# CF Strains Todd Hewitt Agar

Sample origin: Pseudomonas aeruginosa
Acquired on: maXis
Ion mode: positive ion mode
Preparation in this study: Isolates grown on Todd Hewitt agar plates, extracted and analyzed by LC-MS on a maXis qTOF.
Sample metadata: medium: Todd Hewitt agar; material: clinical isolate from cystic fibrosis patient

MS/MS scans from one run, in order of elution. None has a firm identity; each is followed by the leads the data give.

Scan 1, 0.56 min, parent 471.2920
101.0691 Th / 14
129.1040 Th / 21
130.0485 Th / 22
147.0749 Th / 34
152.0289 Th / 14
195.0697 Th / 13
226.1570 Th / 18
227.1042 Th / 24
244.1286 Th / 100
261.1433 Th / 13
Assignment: Tentative composition C21H39N6O6+. Estimated probability 0.54.
Peak assignments: m/z 130.0485 C5H8NO3+; m/z 226.1570 C16H20N+; m/z 244.1286 C10H18N3O4+; m/z 261.1433 C11H21N2O5+

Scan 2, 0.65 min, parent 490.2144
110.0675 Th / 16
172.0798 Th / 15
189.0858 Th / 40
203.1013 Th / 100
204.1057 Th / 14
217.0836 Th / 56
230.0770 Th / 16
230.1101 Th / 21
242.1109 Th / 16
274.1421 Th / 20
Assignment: No confident match or formula.

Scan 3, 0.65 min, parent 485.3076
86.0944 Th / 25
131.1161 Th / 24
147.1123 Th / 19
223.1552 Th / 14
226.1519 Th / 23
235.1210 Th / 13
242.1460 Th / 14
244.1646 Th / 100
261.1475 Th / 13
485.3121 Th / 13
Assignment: Unassigned.

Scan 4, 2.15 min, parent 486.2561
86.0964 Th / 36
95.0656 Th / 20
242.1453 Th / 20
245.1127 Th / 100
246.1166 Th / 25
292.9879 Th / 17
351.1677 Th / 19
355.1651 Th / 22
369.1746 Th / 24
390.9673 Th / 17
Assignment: Tentative composition C21H36N5O8+. Estimated probability 0.58.
Peak assignments: m/z 86.0964 C5H12N+; m/z 242.1453 C6H20N5O5+; m/z 245.1127 C10H17N2O5+; m/z 355.1651 C20H23N2O4+; m/z 369.1746 C16H25N4O6+

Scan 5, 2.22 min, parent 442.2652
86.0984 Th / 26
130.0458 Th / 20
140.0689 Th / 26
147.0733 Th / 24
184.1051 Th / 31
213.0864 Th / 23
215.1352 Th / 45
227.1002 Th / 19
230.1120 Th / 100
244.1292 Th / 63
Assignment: Unknown.

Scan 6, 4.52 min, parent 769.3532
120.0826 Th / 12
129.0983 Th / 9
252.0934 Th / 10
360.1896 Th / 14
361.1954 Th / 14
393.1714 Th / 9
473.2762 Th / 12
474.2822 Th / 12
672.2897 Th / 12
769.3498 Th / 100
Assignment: Likely formula C39H50N6O9 ([M+Na]+, ion C39H50N6NaO9+). This ion alone may not settle the call. Estimated probability 0.81.

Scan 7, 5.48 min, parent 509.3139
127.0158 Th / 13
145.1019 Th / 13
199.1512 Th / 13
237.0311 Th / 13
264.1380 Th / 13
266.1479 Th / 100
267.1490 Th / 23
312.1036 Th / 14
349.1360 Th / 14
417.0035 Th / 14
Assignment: Tentative composition C32H42N2NaO2+. A better scan would help confirm this. Much of the strong signal is not assigned to this ion.

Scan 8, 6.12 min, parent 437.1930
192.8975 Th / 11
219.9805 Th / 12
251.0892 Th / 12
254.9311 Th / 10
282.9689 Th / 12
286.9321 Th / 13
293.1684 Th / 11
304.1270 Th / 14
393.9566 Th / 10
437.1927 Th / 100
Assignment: Ion formula C24H30NaO6+; adduct and structure open. This ion alone may not settle the call.

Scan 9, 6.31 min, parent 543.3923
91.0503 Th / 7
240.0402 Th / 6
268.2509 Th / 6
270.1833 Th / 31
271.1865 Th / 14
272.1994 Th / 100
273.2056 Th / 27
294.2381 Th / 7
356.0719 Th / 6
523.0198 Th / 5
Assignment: Tentative composition C36H51N2O2+. A better scan would help confirm this. Estimated probability 0.81.
Peak assignments: m/z 91.0503 C2H7N2O2+; m/z 270.1833 C18H24NO+; m/z 272.1994 C18H26NO+

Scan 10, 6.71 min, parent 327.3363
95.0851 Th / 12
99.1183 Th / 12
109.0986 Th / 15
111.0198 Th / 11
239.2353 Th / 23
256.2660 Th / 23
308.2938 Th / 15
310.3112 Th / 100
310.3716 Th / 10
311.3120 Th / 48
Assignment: Likely formula C20H42N2O ([M+H]+, ion C20H43N2O+). Estimated probability 0.84.
Chance of each structure for C20H42N2O [M+H]+: palmitoylputrescine, CCCCCCCCCCCCCCCC(=O)NCCCCN (0.16); N-(2-aminoethyl)octadecanamide, CCCCCCCCCCCCCCCCCC(=O)NCCN (0.06); N-(12-aminododecyl)octanamide, CCCCCCCC(=O)NCCCCCCCCCCCCN (0.05); not listed (0.73)
Peak assignments: m/z 95.0851 C7H11+; m/z 239.2353 C16H31O+ (loss of C4H12N2); m/z 310.3112 C20H40NO+ (loss of NH3)

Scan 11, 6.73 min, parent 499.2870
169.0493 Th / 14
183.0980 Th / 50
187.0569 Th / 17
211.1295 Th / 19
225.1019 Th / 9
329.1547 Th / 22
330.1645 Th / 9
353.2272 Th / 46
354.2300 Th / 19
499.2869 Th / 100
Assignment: Tentative composition C24H44NaO9+. Estimated probability 0.62.
Peak assignments: m/z 169.0493 C8H9O4+; m/z 183.0980 C8H16NaO3+; m/z 187.0569 C6H12NaO5+; m/z 211.1295 C10H20NaO3+; m/z 329.1547 C14H26NaO7+; m/z 353.2272 C18H34NaO5+; m/z 499.2869 precursor

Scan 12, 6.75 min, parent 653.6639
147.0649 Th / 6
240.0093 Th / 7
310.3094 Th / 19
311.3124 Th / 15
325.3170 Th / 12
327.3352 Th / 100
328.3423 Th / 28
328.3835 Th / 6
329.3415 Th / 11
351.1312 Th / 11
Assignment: Tentative composition C40H85N4O2+. This ion alone may not settle the call. Estimated probability 0.50.
Peak assignments: m/z 310.3094 C20H40NO+; m/z 327.3352 C20H43N2O+

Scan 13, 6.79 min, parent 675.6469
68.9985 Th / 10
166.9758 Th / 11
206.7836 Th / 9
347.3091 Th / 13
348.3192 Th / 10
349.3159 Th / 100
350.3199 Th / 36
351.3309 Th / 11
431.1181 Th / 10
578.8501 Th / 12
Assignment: Tentative composition C40H84N4NaO2+. This ion alone may not settle the call. Estimated probability 0.76.
Peak assignments: m/z 349.3159 C20H42N2NaO+; m/z 351.3309 C20H44N2NaO+

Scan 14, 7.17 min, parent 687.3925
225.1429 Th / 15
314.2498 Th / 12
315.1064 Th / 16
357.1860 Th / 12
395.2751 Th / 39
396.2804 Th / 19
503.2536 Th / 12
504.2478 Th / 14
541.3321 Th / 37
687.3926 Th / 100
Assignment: Tentative composition C33H60NaO13+.

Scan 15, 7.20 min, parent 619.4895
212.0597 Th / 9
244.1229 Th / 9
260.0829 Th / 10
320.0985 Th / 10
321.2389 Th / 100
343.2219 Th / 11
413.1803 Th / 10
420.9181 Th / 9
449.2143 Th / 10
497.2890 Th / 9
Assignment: Tentative composition C36H68NaO6+. A better scan would help confirm this. Estimated probability 0.80.

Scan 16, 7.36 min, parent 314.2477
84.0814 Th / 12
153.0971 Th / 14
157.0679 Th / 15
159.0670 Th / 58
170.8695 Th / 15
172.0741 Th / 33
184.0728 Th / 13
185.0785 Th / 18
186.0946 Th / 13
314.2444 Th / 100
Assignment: Ion formula C21H32NO+; adduct and structure open. A better scan would help confirm this.

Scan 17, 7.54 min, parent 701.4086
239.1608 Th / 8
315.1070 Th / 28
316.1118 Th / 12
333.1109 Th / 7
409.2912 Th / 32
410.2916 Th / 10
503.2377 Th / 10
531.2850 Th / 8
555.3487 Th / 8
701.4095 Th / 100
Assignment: Ion formula C34H62NaO13+; adduct and structure open. A better scan would help confirm this.

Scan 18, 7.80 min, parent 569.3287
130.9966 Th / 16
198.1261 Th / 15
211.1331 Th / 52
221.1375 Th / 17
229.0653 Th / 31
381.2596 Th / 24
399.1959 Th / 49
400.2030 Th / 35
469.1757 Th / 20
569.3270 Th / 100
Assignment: Tentative composition C28H50NaO10+. A better scan would help confirm this. Estimated probability 0.80.
Peak assignments: m/z 130.9966 C4H3O5+; m/z 211.1331 C12H19O3+; m/z 221.1375 C10H21O5+; m/z 229.0653 C17H9O+; m/z 399.1959 C18H32NaO8+; m/z 569.3270 precursor

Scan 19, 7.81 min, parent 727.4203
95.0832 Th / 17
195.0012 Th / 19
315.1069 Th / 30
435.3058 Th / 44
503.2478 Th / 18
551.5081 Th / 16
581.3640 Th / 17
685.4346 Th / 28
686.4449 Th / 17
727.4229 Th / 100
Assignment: Tentative composition C36H64NaO13+. A better scan would help confirm this.

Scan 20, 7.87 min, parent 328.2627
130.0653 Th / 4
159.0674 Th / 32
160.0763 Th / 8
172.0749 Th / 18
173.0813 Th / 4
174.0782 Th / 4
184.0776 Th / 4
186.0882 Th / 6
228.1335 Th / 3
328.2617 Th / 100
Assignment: Tentative composition C22H34NO+. Estimated probability 0.60.
Peak assignments: m/z 130.0653 C9H8N+; m/z 160.0763 C10H10NO+; m/z 172.0749 C11H10NO+; m/z 328.2617 precursor

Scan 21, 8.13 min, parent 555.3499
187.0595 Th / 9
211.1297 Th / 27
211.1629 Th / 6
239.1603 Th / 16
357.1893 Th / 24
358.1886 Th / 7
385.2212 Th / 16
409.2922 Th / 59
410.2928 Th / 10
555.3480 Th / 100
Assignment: Tentatively CCCCCCCCCC(CC(=O)O)OC(=O)CC(CCCCCCC)OC1OC(C)C(O)C(O)C1O or a related isomer (C28H52O9, [M+Na]+). Likely class: Fatty Acyls. Estimated probability 0.52.
Chance of each structure for C28H52O9 [M+Na]+: CCCCCCCCCC(CC(=O)O)OC(=O)CC(CCCCCCC)OC1OC(C)C(O)C(O)C1O (0.40); CCCCCCCCCC(CC(=O)OC(CCCCCCC)CC(=O)O)OC1OC(C)C(O)C(O)C1O (0.15); not listed (0.45)
Peak assignments: m/z 187.0595 C8H11O5+; m/z 211.1297 C10H20NaO3+; m/z 239.1603 C12H24NaO3+; m/z 409.2922 C22H42NaO5+; m/z 555.3480 precursor

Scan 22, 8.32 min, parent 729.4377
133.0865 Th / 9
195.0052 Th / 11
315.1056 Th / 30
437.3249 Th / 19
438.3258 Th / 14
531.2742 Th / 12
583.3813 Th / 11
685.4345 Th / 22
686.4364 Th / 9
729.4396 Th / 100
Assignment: Likely formula C36H66O13 ([M+Na]+, ion C36H66NaO13+). A better scan would help confirm this. Estimated probability 0.80.
Chance of each structure for C36H66O13 [M+Na]+: CCCCCCCCCC(CC(=O)O)OC(=O)CC(CCCCCCCCC)OC1OC(C)C(O)C(O)C1OC1OC(C)C(O)C(O)C1O (0.35); not listed (0.65)
Peak assignments: m/z 133.0865 C6H13O3+; m/z 729.4396 precursor

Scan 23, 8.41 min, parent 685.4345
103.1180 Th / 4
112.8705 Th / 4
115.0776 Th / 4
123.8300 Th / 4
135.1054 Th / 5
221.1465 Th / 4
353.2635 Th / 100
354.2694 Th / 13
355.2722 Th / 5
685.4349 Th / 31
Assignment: Tentative composition C42H63NaO4P+. This ion alone may not settle the call.

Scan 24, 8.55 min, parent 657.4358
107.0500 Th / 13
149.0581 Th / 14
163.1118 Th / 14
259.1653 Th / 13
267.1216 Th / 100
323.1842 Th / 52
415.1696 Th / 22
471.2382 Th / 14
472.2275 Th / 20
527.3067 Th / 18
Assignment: Likely formula C39H60O8 ([M+H]+, ion C39H61O8+). A better scan would help confirm this. Estimated probability 0.70.
Chance of each structure for C39H60O8 [M+H]+: CC(C)(C)c1cc(CCC(=O)OCC(CO)(CO)COC(=O)CCc2cc(C(C)(C)C)c(O)c(C(C)(C)C)c2)cc(C(C)(C)C)c1O (0.24); CC(C)(C)c1cc(CCC(=O)OCC(C)(COC(=O)CCc2cc(C(C)(C)C)c(O)c(C(C)(C)C)c2)C(O)O)cc(C(C)(C)C)c1O (0.07); CC(C)(C)c1cc(CCC(=O)OCOCCCOCOC(=O)CCc2cc(C(C)(C)C)c(O)c(C(C)(C)C)c2)cc(C(C)(C)C)c1O (0.03); not listed (0.66)
Peak assignments: m/z 107.0500 C7H7O+; m/z 149.0581 C9H9O2+; m/z 163.1118 C11H15O+; m/z 267.1216 C14H19O5+; m/z 323.1842 C18H27O5+; m/z 471.2382 C27H35O7+

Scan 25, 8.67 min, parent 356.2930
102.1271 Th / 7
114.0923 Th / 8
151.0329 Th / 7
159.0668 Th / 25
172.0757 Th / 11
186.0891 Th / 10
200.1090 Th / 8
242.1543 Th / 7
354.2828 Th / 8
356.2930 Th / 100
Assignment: Tentative composition C24H38NO+. A better scan would help confirm this.

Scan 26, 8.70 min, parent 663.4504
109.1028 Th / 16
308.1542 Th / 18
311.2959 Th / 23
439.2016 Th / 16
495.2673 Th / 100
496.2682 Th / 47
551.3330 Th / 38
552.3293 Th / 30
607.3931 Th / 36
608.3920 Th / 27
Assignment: Likely formula C42H63O4P ([M+H]+, ion C42H64O4P+).

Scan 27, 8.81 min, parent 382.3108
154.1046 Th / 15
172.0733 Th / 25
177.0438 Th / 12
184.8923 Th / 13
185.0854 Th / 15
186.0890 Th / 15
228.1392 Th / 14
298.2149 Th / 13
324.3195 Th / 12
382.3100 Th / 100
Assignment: Tentative composition C26H40NO+. A better scan would help confirm this. Much of the strong signal is not assigned to this ion.

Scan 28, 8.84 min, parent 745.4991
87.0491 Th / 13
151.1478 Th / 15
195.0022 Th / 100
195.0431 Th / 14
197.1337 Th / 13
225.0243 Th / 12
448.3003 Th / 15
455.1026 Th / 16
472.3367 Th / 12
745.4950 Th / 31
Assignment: Tentative composition C38H75NaO10P+.
Peak assignments: m/z 151.1478 C11H19+; m/z 195.0022 C3H9NaO6P+; m/z 195.0431 C13H7O2+; m/z 745.4950 precursor

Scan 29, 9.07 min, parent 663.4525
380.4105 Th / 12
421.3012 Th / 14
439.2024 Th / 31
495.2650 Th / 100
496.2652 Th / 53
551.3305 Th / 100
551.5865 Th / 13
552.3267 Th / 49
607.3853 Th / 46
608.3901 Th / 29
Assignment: Tentatively Tris(2,4-di-tert-butylphenyl)phosphate, CC(C)(C)c1ccc(OP(=O)(Oc2ccc(C(C)(C)C)cc2C(C)(C)C)Oc2ccc(C(C)(C)C)cc2C(C)(C)C)c(C(C)(C)C)c1 (C42H63O4P, [M+H]+). Likely class: Organic phosphoric acids and derivatives. Estimated probability 0.60.
Chance of each structure for C42H63O4P [M+H]+: Tris(2,4-di-tert-butylphenyl)phosphate, CC(C)(C)c1ccc(OP(=O)(Oc2ccc(C(C)(C)C)cc2C(C)(C)C)Oc2ccc(C(C)(C)C)cc2C(C)(C)C)c(C(C)(C)C)c1 (0.60); not listed (0.40)
Peak assignments: m/z 439.2024 C26H32O4P+; m/z 495.2650 C30H40O4P+; m/z 551.3305 C34H48O4P+; m/z 607.3853 C38H56O4P+ (loss of C4H8)

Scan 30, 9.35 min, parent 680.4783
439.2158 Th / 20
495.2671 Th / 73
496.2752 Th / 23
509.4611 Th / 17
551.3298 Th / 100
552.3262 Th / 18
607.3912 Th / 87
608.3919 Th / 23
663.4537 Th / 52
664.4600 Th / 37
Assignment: Tentatively Tris(2,4-di-tert-butylphenyl)phosphate, CC(C)(C)c1ccc(OP(=O)(Oc2ccc(C(C)(C)C)cc2C(C)(C)C)Oc2ccc(C(C)(C)C)cc2C(C)(C)C)c(C(C)(C)C)c1 (C42H63O4P, [M+NH4]+). Estimated probability 0.69.
Chance of each structure for C42H63O4P [M+NH4]+: Tris(2,4-di-tert-butylphenyl)phosphate, CC(C)(C)c1ccc(OP(=O)(Oc2ccc(C(C)(C)C)cc2C(C)(C)C)Oc2ccc(C(C)(C)C)cc2C(C)(C)C)c(C(C)(C)C)c1 (0.69); not listed (0.31)
Peak assignments: m/z 495.2671 C30H40O4P+; m/z 551.3298 C34H48O4P+; m/z 552.3262 C33H47NO4P+; m/z 607.3912 C38H56O4P+ (loss of C4H11N); m/z 663.4537 C42H64O4P+ (loss of NH3)

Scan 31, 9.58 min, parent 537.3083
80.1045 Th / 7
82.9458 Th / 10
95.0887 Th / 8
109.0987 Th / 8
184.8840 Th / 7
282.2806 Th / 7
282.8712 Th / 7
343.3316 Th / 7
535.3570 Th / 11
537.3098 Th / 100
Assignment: Tentative composition C31H47NaO4P+. This ion alone may not settle the call.

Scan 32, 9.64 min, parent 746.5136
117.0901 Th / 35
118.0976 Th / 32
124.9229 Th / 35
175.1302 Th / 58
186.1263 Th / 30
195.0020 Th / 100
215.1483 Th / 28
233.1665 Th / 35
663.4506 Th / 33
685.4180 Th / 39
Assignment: Low-mass fragments fit 118.0976 C4H12N3O+.

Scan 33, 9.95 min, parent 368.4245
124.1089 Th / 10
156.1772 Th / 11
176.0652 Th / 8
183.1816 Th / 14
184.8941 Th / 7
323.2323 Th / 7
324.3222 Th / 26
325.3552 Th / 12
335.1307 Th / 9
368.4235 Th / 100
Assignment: Tentative composition C25H54N+. A better scan would help confirm this.

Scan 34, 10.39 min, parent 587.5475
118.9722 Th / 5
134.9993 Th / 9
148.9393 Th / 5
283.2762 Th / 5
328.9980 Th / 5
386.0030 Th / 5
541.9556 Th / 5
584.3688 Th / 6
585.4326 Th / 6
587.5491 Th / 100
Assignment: Tentative composition C36H72N2NaO2+. This ion alone may not settle the call.
